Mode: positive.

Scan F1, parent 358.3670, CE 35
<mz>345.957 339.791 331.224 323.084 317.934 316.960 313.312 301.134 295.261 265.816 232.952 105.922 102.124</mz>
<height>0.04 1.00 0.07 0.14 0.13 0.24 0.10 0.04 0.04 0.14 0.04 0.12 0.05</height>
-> Best ion formula, uncertain: C22H48NO2+. Some main peaks are unassigned, so the spectrum may be mixed. Elutes at 1595 s.

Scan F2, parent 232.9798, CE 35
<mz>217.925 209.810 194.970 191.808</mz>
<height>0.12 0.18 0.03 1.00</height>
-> Likely inorganic or metal-containing ion. A better scan would help confirm this. Elutes at 1631 s.

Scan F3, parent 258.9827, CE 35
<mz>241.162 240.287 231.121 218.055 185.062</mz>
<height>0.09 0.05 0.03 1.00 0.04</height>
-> Best ion formula, uncertain: C7H8BrN4O2+. Some main peaks are unassigned, so the spectrum may be mixed. Elutes at 1639 s.

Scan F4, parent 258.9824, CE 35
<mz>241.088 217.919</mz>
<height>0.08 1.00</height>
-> Best ion formula, uncertain: C7H8BrN4O2+. Some main peaks are unassigned, so the spectrum may be mixed. Elutes at 1618 s.

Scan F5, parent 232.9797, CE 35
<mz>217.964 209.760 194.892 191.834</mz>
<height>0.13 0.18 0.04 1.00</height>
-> Likely inorganic or metal-containing ion. Elutes at 1552 s.

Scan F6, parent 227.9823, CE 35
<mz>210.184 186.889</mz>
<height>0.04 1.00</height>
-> Likely inorganic or metal-containing ion. Elutes at 1657 s.

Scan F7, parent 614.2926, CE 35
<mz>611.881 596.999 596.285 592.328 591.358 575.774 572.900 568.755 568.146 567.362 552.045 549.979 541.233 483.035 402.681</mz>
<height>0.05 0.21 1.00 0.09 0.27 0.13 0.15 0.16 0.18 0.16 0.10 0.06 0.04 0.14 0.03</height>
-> Ranked ion formulas (unconfirmed): C31H45NNaO10+ (score 0.17, explains 16%). The spectrum may be mixed. Elutes at 1650 s.

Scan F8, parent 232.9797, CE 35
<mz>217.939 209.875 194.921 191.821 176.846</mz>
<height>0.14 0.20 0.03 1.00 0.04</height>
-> Likely inorganic or metal-containing ion. The spectrum may be mixed. Elutes at 1580 s.

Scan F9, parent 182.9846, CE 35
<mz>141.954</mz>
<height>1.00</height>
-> Likely inorganic or metal-containing ion. Elutes at 1611 s.

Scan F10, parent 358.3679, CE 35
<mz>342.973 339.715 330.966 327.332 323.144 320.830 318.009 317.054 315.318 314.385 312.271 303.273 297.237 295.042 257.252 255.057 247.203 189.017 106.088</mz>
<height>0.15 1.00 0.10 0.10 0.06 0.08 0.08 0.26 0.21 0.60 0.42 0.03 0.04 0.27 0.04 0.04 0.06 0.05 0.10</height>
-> Best ion formula, uncertain: C22H48NO2+. Some main peaks are unassigned, so the spectrum may be mixed. Elutes at 1622 s.

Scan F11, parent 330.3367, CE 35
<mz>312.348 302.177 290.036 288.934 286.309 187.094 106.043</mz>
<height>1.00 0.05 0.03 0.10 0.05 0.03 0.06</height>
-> Best ion formula, uncertain: C20H44NO2+. Some main peaks are unassigned, so the spectrum may be mixed. Elutes at 1572 s.

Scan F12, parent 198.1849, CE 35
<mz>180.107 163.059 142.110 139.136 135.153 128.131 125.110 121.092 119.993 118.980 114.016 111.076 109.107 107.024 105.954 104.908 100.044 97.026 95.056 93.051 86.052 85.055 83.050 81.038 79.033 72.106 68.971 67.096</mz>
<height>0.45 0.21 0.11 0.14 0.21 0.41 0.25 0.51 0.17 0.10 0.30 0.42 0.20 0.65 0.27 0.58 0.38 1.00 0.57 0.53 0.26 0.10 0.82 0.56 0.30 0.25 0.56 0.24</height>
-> Best ion formula, uncertain: C12H24NO+. Some main peaks are unassigned, so the spectrum may be mixed. Elutes at 1647 s.

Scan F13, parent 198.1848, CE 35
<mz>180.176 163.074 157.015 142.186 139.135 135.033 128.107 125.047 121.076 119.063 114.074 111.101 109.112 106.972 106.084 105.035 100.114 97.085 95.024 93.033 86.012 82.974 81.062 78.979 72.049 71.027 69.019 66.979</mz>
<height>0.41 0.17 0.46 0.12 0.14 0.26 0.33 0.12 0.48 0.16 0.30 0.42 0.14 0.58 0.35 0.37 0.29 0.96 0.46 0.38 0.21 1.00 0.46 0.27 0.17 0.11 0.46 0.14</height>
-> Best ion formula, uncertain: C12H24NO+. A better scan would help confirm this. Some main peaks are unassigned, so the spectrum may be mixed. Elutes at 1592 s.

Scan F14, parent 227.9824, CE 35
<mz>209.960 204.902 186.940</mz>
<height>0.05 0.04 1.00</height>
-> Likely inorganic or metal-containing ion. Elutes at 1581 s.

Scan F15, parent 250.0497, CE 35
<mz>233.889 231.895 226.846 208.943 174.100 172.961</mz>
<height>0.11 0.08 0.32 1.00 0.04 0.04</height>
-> Likely inorganic or metal-containing ion. Elutes at 1630 s.

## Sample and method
Instrument: LTQ-FT (Thermo Fisher Scientific)
Sample: blank injection
Project: LC-MS analysis of parsley
